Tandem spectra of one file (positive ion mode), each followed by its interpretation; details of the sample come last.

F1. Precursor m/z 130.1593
74.0966 10 C4H12N+ (loss of C4H8)
88.1122 54 C5H14N+ (loss of C3H6)
95.2473 1
130.1592 100 C8H20N+ precursor
Call: Ion formula C8H20N+; adduct and structure open. Likely class: Organonitrogen compounds. Estimated probability 1.00. RT 609 s. CE 30.

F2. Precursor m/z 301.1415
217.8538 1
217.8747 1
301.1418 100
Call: Ion formula probably C16H22NaO4+. A better scan would help confirm this. RT 607 s. CE 30.

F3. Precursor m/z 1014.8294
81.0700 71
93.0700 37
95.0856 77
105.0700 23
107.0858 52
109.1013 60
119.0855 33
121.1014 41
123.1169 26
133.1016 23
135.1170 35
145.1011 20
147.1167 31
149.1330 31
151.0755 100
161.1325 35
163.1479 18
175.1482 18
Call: Fragments with one fitting formula: 163.1479 C12H19+, 161.1325 C12H17+, 151.0755 C9H11O2+, 149.1330 C11H17+, 147.1167 C11H15+, 145.1011 C11H13+, 135.1170 C10H15+, 133.1016 C10H13+, 123.1169 C9H15+, 121.1014 C9H13+, 119.0855 C9H11+, 109.1013 C8H13+, 107.0858 C8H11+, 105.0700 C8H9+, 95.0856 C7H11+, 93.0700 C7H9+, 81.0700 C6H9+. RT 607 s. CE 30.

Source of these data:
Species: Arabidopsis thaliana
Acquired on: Thermo Q Exactive HF hybrid Orbitrap
Material: plant tissue
Method: lipidomics, CSH C18, positive mode
Data set: Arabidopsis Nit1 knockout metabolomics
Accession: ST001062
